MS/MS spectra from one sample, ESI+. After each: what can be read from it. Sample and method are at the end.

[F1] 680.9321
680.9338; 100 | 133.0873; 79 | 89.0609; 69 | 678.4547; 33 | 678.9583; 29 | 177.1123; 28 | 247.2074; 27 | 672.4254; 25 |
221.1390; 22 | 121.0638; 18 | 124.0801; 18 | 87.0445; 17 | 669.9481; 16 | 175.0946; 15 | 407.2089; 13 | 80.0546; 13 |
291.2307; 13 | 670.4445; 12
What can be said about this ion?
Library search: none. No confident formula. Small ions: 87.0445 C4H7O2+. It comes off at 6.2 min.

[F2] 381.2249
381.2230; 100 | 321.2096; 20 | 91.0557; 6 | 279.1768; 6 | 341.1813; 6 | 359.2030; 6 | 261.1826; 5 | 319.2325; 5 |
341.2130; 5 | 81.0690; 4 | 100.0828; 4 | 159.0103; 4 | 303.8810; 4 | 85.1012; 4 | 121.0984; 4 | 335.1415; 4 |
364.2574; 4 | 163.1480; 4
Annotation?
Ion formula probably C19H34NaO6+. A better scan would help confirm this. It comes off at 6.1 min.

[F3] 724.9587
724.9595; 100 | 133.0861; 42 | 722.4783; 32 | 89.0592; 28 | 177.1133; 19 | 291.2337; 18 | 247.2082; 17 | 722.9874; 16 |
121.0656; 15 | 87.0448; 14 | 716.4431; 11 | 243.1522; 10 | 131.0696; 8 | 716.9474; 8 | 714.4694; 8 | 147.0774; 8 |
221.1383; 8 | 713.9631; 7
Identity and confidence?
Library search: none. No confident formula. Small ions: 133.0861 C6H13O3+, 121.0656 C8H9O+, 89.0592 C4H9O2+, 87.0448 C4H7O2+. Often a marker: 133.0861 (polyethylene glycol unit), 89.0592 (polyethylene glycol unit); isomers are possible. It comes off at 6.2 min.

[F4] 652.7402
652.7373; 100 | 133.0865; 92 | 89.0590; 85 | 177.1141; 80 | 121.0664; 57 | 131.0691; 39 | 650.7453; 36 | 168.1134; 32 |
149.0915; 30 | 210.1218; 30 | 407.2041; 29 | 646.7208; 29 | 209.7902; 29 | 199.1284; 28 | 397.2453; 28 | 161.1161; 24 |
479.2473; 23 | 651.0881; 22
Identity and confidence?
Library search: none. No confident formula. Small ions: 149.0915 C5H13N2O3+, 133.0865 C6H13O3+, 89.0590 C4H9O2+. Often a marker: 133.0865 (polyethylene glycol unit), 89.0590 (polyethylene glycol unit); isomers are possible. It comes off at 6.1 min.

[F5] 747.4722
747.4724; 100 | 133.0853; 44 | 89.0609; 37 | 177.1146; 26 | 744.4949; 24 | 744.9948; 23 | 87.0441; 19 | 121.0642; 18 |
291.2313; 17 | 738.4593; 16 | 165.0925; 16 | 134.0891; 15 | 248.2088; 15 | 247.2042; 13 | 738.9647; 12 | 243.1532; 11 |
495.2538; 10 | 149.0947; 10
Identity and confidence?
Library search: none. No confident formula. Small ions: 87.0441 C4H7O2+. It comes off at 6.2 min.

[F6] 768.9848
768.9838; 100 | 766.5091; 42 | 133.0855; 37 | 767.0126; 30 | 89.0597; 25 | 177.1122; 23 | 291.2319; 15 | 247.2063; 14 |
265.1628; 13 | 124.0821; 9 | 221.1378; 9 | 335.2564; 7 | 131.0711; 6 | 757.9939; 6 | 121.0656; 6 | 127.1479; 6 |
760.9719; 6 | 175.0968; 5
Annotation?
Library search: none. No confident formula. Small ions: 127.1479 C9H19+, 121.0656 C8H9O+, 89.0597 C4H9O2+. Often a marker: 89.0597 (polyethylene glycol unit); isomers are possible. It comes off at 6.2 min.

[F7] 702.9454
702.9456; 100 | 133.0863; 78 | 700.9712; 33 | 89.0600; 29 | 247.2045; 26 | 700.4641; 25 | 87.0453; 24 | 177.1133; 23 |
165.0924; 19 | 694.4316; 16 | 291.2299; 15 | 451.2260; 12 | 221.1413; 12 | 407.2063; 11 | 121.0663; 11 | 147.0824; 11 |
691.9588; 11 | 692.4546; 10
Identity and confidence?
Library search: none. No confident formula. Small ions: 133.0863 C6H13O3+, 89.0600 C4H9O2+. Often a marker: 133.0863 (polyethylene glycol unit), 89.0600 (polyethylene glycol unit); isomers are possible. It comes off at 6.2 min.

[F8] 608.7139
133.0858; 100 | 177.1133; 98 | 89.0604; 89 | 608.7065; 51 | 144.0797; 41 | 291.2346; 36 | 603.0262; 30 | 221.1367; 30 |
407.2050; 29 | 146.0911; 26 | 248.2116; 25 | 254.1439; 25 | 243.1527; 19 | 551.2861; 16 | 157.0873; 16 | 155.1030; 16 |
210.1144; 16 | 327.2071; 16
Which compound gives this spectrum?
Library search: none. No confident formula. Small ions: 146.0911 C5H12N3O2+, 144.0797 C10H10N+, 89.0604 C4H9O2+. Often a marker: 89.0604 (polyethylene glycol unit); isomers are possible. It comes off at 6.1 min.

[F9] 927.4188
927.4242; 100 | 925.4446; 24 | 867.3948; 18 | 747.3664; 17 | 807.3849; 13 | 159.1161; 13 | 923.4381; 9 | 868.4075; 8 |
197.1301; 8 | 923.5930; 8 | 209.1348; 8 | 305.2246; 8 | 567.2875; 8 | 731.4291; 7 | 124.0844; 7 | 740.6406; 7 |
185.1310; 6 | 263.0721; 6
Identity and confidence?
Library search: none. No confident formula. Precursor loses C2H4O2 to 867.3948. Small ions: 159.1161 C12H15+. It comes off at 6.1 min.

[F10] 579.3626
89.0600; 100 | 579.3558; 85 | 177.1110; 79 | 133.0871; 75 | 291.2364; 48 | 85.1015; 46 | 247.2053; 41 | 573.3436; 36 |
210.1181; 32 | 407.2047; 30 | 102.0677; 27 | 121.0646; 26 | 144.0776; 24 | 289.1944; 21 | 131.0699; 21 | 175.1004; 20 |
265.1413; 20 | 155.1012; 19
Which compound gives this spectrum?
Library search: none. No confident formula. Small ions: 89.0600 C4H9O2+, 85.1015 C6H13+. Often a marker: 89.0600 (polyethylene glycol unit); isomers are possible. It comes off at 6.1 min.

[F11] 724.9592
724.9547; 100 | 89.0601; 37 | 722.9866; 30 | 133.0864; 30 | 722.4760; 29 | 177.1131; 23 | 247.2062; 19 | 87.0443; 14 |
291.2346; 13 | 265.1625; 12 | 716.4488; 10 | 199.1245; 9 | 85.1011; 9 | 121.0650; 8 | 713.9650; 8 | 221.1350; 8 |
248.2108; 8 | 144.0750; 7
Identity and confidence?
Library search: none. No confident formula. Small ions: 133.0864 C6H13O3+, 121.0650 C8H9O+, 89.0601 C4H9O2+, 87.0443 C4H7O2+, 85.1011 C6H13+. Often a marker: 133.0864 (polyethylene glycol unit), 89.0601 (polyethylene glycol unit); isomers are possible. It comes off at 6.2 min.

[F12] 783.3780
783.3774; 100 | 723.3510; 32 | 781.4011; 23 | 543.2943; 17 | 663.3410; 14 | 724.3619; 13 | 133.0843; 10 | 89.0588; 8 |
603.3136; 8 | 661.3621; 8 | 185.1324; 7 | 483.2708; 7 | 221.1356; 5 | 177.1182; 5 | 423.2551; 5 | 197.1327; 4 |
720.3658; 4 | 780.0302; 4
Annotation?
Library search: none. No confident formula. Precursor loses C6H12O6 to 603.3136. Small ions: 89.0588 C4H9O2+. Often a marker: 89.0588 (polyethylene glycol unit); isomers are possible. It comes off at 6.1 min.

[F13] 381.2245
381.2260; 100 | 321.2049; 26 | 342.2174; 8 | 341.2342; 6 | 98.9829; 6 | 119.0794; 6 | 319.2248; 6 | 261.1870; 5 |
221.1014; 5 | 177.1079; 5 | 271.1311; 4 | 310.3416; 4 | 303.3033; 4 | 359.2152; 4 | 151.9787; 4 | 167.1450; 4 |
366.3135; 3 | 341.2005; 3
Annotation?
Ion formula probably C19H34NaO6+. It comes off at 6.0 min.

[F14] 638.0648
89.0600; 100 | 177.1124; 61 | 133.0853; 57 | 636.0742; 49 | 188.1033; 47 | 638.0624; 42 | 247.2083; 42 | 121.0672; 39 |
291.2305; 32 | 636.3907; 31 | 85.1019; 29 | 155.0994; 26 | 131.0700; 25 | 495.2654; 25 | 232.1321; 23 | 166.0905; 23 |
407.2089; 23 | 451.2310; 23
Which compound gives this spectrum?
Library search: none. No confident formula. Small ions: 89.0600 C4H9O2+, 85.1019 C6H13+. Often a marker: 89.0600 (polyethylene glycol unit); isomers are possible. It comes off at 6.1 min.

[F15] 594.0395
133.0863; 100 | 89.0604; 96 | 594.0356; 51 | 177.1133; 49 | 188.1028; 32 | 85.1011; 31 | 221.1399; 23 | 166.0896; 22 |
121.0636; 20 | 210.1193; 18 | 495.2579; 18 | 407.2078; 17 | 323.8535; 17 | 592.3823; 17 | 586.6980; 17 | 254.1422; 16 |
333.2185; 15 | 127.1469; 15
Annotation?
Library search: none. No confident formula. Small ions: 133.0863 C6H13O3+, 127.1469 C9H19+, 89.0604 C4H9O2+, 85.1011 C6H13+. Often a marker: 133.0863 (polyethylene glycol unit), 89.0604 (polyethylene glycol unit); isomers are possible. It comes off at 6.1 min.

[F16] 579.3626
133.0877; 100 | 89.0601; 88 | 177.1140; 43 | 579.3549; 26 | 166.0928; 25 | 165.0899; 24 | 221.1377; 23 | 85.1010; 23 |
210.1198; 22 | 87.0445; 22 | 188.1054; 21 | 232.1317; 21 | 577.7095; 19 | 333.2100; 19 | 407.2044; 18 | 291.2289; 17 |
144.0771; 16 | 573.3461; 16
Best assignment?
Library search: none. No confident formula. Small ions: 89.0601 C4H9O2+, 87.0445 C4H7O2+, 85.1010 C6H13+. Often a marker: 89.0601 (polyethylene glycol unit); isomers are possible. It comes off at 6.1 min.

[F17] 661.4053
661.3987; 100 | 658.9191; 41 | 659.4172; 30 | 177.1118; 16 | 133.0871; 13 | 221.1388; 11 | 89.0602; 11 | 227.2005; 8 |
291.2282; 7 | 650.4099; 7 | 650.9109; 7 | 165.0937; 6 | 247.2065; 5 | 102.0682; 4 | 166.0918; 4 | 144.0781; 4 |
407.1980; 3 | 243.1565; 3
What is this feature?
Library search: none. No confident formula. Small ions: 89.0602 C4H9O2+. Often a marker: 89.0602 (polyethylene glycol unit); isomers are possible. It comes off at 6.2 min.

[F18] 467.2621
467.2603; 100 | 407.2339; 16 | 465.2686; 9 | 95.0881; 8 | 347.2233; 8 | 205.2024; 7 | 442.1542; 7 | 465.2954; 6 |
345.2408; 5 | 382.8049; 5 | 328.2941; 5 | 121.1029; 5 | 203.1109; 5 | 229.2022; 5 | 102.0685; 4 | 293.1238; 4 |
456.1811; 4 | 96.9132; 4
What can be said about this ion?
Ion formula C23H40NaO8+; adduct and structure open. A better scan would help confirm this. It comes off at 6.1 min.

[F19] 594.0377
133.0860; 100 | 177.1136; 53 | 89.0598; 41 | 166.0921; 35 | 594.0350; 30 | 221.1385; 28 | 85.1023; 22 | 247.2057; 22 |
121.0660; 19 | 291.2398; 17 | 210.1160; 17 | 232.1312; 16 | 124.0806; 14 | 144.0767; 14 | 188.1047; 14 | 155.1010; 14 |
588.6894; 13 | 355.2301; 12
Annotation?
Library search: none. No confident formula. Small ions: 133.0860 C6H13O3+, 89.0598 C4H9O2+. Often a marker: 133.0860 (polyethylene glycol unit), 89.0598 (polyethylene glycol unit); isomers are possible. It comes off at 6.1 min.

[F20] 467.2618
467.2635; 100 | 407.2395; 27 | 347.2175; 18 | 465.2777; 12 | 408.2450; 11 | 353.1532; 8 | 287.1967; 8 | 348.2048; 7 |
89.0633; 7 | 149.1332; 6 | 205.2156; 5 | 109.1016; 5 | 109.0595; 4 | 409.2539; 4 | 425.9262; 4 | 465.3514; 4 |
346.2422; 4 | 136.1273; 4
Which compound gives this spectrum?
Ion formula probably C23H40NaO8+. (p = 0.60). It comes off at 6.1 min.
Fragment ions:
  467.2635 precursor
  409.2539 C21H38NaO6+ (C2H2O2 lost)
  407.2395 C21H36NaO6+ (C2H4O2 lost)
  347.2175 C19H32NaO4+
  287.1967 C17H28NaO2+
  149.1332 C11H17+
  109.1016 C8H13+

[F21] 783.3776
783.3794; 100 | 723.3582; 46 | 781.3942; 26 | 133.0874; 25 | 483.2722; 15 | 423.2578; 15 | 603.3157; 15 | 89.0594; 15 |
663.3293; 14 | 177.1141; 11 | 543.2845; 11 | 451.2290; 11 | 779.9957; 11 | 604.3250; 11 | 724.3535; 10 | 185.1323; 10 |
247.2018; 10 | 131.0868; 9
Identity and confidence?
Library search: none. No confident formula. Precursor loses C2H4O2 to 723.3582, C6H12O6 to 603.3157. Small ions: 89.0594 C4H9O2+. Often a marker: 89.0594 (polyethylene glycol unit); isomers are possible. It comes off at 6.1 min.

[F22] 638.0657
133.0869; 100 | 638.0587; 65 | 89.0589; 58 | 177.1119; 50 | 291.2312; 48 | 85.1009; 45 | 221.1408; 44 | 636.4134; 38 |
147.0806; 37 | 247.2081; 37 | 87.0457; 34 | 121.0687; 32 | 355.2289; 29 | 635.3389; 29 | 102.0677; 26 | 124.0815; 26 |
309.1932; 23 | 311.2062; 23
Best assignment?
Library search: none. No confident formula. Small ions: 89.0589 C4H9O2+, 85.1009 C6H13+. Often a marker: 89.0589 (polyethylene glycol unit); isomers are possible. It comes off at 6.1 min.

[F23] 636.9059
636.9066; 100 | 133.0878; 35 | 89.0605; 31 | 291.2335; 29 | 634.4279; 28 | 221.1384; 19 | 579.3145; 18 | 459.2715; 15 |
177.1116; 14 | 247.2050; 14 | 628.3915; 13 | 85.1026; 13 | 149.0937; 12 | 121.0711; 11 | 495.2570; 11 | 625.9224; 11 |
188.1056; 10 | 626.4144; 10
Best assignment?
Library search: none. No confident formula. Small ions: 89.0605 C4H9O2+. Often a marker: 89.0605 (polyethylene glycol unit); isomers are possible. It comes off at 6.2 min.

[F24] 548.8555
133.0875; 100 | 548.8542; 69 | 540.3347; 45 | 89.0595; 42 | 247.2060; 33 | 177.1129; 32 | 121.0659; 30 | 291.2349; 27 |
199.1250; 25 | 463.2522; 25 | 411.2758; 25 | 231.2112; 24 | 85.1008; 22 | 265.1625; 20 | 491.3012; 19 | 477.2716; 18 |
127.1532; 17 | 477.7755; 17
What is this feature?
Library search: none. No confident formula. Small ions: 89.0595 C4H9O2+, 85.1008 C6H13+. Often a marker: 89.0595 (polyethylene glycol unit); isomers are possible. It comes off at 6.2 min.

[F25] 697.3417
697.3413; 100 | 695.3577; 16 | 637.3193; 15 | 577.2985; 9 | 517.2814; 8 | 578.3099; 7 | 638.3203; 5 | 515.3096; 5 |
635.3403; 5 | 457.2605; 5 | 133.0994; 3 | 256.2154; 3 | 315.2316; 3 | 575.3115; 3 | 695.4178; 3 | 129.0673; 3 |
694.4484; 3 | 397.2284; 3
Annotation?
Ion formula probably C33H54NaO14+. A better scan would help confirm this. (p = 0.80). It comes off at 6.0 min.
Fragment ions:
  697.3413 precursor
  635.3403 C32H52NaO11+ (CH2O3 lost)
  578.3099 C31H46O10+•
  517.2814 C22H45O13+
  457.2605 C20H41O11+
  315.2316 C21H31O2+

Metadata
Organism: Homo sapiens
Instrument: maXis
Study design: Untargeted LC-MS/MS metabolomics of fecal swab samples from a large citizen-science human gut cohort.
Material: feces
Clinical group: unhealthy (not otherwise specified)
Extract: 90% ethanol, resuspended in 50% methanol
Data set: AmericanGut3K dataset
Keywords: Fecal
Repository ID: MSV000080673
